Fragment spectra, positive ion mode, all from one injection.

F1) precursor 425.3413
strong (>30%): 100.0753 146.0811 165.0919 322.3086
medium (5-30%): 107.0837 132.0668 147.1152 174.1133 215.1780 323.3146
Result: Best ion formula, uncertain: C29H45O2+. A better scan would help confirm this. Some main peaks are unassigned, so the spectrum may be mixed. It comes off at 9.3 min.

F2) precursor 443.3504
strong (>30%): 119.0873 [C9H11+] 141.0644 165.0923 [C10H13O2+]
medium (5-30%): 102.0556 144.0650 147.1181 [C11H15+] 205.1227 [C13H17O2+] 231.1372 [C15H19O2+] 384.3274 441.3148
Result: Best ion formula, uncertain: C29H47O3+. A better scan would help confirm this. (p = 0.88). It comes off at 9.3 min.

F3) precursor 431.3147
strong (>30%): 253.1954 [C19H25+] 271.2062 [C19H27O+]
medium (5-30%): 145.1017 [C11H13+] 147.1172 [C11H15+] 157.1003 [C12H13+] 159.1167 [C12H15+] 255.2113 [C19H27+] 272.2089 273.2198 [C19H29O+] 413.3039 [C27H41O3+]
Result: Best ion formula, uncertain: C27H43O4+. A better scan would help confirm this. (p = 0.83). It comes off at 9.4 min.
Ranked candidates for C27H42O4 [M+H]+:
  0.04 Isonarthogenin, CC1C2C(CC3C4CC=C5CC(O)CCC5(C)C4CCC32C)OC12CCC(CO)CO2
  0.04 CC1C2C(CC3C4CCC5CC(O)CCC5(C)C4C=CC32C)OC12CCC(C)(O)CO2
  0.03 CC(C=O)CCC1(O)OC2CC3C4CC=C5CC(O)CCC5(C)C4CCC3(C)C2C1C
  0.89 something else

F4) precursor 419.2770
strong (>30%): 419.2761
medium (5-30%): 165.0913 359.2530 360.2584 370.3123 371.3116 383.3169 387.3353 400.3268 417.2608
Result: Best ion formula, uncertain: C25H39O5+. A better scan would help confirm this. It comes off at 9.4 min.

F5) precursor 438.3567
strong (>30%): 114.0911 [C6H12NO+] 118.0506 [C4H8NO3+] 160.0603 [C6H10NO4+] 160.0973 [C7H14NO3+]
medium (5-30%): 112.0756 [C6H10NO+] 132.1031 [C6H14NO2+] 141.0662 158.0813 [C7H12NO3+] 161.1021 396.3354
Result: Likely formula C26H47NO4 ([M+H]+, ion C26H48NO4+). A better scan would help confirm this. (p = 0.79). It comes off at 9.4 min.

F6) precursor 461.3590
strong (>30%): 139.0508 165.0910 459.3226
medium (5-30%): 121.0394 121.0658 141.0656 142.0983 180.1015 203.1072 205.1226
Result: Best ion formula, uncertain: C29H49O4+. A better scan would help confirm this. Some main peaks are unassigned, so the spectrum may be mixed. It comes off at 9.5 min.

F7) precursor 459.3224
strong (>30%): 139.0508 [C6H7N2O2+] 459.3232 [precursor]
medium (5-30%): 121.0396 [C6H5N2O+] 121.0652 [C8H9O+] 141.0667 [C6H9N2O2+] 142.0973 165.0909 [C10H13O2+] 180.1022 [C10H14NO2+] 441.3123 [C27H41N2O3+]
weak (<5%): 140.0532
Result: Best ion formula, uncertain: C27H43N2O4+. A better scan would help confirm this. (p = 0.74). It comes off at 9.5 min.
Ranked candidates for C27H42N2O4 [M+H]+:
  0.10 COCC12CCC(C)(O)CC1CCC1C3CCC(C(=O)Cn4cc(OC)cn4)C3(C)CCC12
  0.06 COCC1(O)CCC2(C)C(CCC3C2CCC2(C)C(C(=O)Cn4cc(OC)cn4)CCC32)C1
  0.84 something else

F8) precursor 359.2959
strong (>30%): 107.0869 [C8H11+] 109.1025 [C8H13+] 121.1029 [C9H13+] 135.1175 [C10H15+] 149.1332 [C11H17+] 151.1114 [C10H15O+] 163.1490 [C12H19+] 189.1645 [C14H21+] 195.1392 [C12H19O2+] 359.2971 [precursor]
Result: [M+H-H2O]+ of C24H40O3; best candidate, uncertain: Lithocholic acid, CC(CCC(=O)O)C1CCC2C3CCC4CC(O)CCC4(C)C3CCC12C. (p = 0.58). It comes off at 9.7 min.
Ranked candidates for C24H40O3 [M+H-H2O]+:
  0.58 Lithocholic acid, CC(CCC(=O)O)C1CCC2C3CCC4CC(O)CCC4(C)C3CCC12C
  0.04 CC(CCC(=O)O)C1CCC2C3CCC4CCCC(O)C4(C)C3CCC12C
  0.03 7alpha-Hydroxy-5beta-cholan-24-oic Acid, CC(CCC(=O)O)C1CCC2C3C(O)CC4CCCCC4(C)C3CCC12C
  0.35 something else

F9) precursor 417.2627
strong (>30%): 417.2626 [precursor]
medium (5-30%): 135.1182 [C10H15+] 143.0846 [C11H11+] 165.0938 201.1622 [C15H21+] 315.2288 [C21H31O2+] 316.2365 357.2416 [C23H33O3+] 358.2433 415.2486
Result: Best ion formula, uncertain: C25H37O5+. (p = 0.53). It comes off at 9.7 min.
Ranked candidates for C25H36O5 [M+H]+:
  0.20 CC(=O)OC(C)=C1CCC2C3CCC4CC(OC(C)=O)CCC4(C)C3C(=O)CC12C
  0.05 C=C1CC2(CC3CCC4C(CCC5(C)C(OC(C)=O)CCC45)C3(C)CC2O)OC1=O
  0.05 CC(=O)OC1CCC2(C)C(CCC3C2CCC32CCC3C4CC(=O)OC4OC32C)C1
  0.70 something else

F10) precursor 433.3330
strong (>30%): 255.2114 [C19H27+] 273.2220 [C19H29O+]
medium (5-30%): 145.1012 [C11H13+] 147.1185 [C11H15+] 159.1165 [C12H15+] 161.1330 [C12H17+] 173.1333 [C13H17+] 256.2138 274.2252 415.3219 [C27H43O3+]
Result: [M+H]+ of C27H44O4; a weak lead is Barbourgenin, CC1C2C(CC3C4CCC5CC(O)CCC5(C)C4CCC32C)OC12CCC(CO)CO2 or something close to it. (p = 0.50). It comes off at 9.8 min.

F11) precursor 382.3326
strong (>30%): 102.0558 [C4H8NO2+] 107.0901 109.1021 [C8H13+] 119.0851 [C9H11+] 121.1019 [C9H13+] 135.1182 [C10H15+] 147.1185 [C11H15+] 187.1497 [C14H19+] 254.2025 305.2847 [C21H37O+]
Result: Best ion formula, uncertain: C23H44NO3+. (p = 0.52). It comes off at 9.9 min.

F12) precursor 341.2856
strong (>30%): 105.0699 [C8H9+] 109.1016 [C8H13+] 119.0861 [C9H11+] 133.1007 [C10H13+] 135.1177 [C10H15+] 147.1177 [C11H15+] 159.1173 [C12H15+] 187.1487 [C14H19+] 213.1630 [C16H21+] 323.2750 [C24H35+]
Result: Likely formula C24H40O3 ([M+H-2H2O]+, ion C24H37O+). Class: Steroids and steroid derivatives. (p = 0.77). It comes off at 9.9 min.
Ranked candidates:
  0.06 CC(CCC=O)C1CCC2C3C(O)CC4CCCCC4(C)C3CC(O)C12C as [M+H-2H2O]+
  0.05 CC(CCC=O)C1CCC2C3CCC4CC(=O)CCC4(C)C3CCC12C as [M+H-H2O]+
  0.04 Lithocholic acid, CC(CCC(=O)O)C1CCC2C3CCC4CC(O)CCC4(C)C3CCC12C as [M+H-2H2O]+
  0.03 CC(CCC=O)C1CCC2C3CC(O)C4CC(O)CCC4(C)C3CCC12C as [M+H-2H2O]+
  0.82 something else

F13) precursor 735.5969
strong (>30%): 357.2822 [C24H37O2+] 359.2961 [C24H39O2+] 375.2505 [C23H35O4+] 385.2361 [C24H33O4+]
medium (5-30%): 180.1027 195.1412 249.1929 301.1443 [C18H21O4+] 323.2756 [C24H35+] 360.2982
Result: Likely formula C48H78O5 ([M+H]+, ion C48H79O5+). A better scan would help confirm this. (p = 0.72). It comes off at 10.0 min.
Ranked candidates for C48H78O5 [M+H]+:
  0.18 CC(CCC(=O)OC1CCC2(C)C(CCC3C2CCC2(C)C(C(C)CCC(=O)O)CCC32)C1)C1CCC2C3CCC4CC(O)CCC4(C)C3CCC12C
  0.03 CC(CCC(=O)OC(=O)CCC(C)C1CCC2C3CCC4CC(O)CCC4(C)C3CCC12C)C1CCC2C3CCC4CC(O)CCC4(C)C3CCC12C
  0.79 something else

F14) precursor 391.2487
strong (>30%): 391.2476 [precursor]
medium (5-30%): 121.1042 134.1145 143.0854 [C11H11+] 147.1180 [C11H15+] 149.1335 [C11H17+] 157.1013 [C12H13+] 331.2260 353.0535 353.2029
Result: Best ion formula, uncertain: C21H36NaO5+. A better scan would help confirm this. (p = 0.69). It comes off at 10.0 min.

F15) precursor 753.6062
strong (>30%): 357.2814 [C24H37O2+] 385.2370 [C24H33O4+]
medium (5-30%): 135.1178 [C10H15+] 249.1860 [C16H25O2+] 339.2709 [C24H35O+] 358.2854 359.2968 [C24H39O2+] 375.2915 [C24H39O3+] 386.2421 391.2491 [C23H35O5+]
Result: Best ion formula, uncertain: C48H81O6+. A better scan would help confirm this. (p = 0.75). It comes off at 10.1 min.
Ranked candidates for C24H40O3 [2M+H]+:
  0.30 Lithocholic acid, CC(CCC(=O)O)C1CCC2C3CCC4CC(O)CCC4(C)C3CCC12C
  0.70 something else

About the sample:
Organisms in the study include: Homo sapiens, Rattus norvegicus
Mass spectrometer: maXis
Preparation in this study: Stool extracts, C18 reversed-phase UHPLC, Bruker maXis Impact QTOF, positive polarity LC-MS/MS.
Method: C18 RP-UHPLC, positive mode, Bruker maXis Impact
Material: stool
Data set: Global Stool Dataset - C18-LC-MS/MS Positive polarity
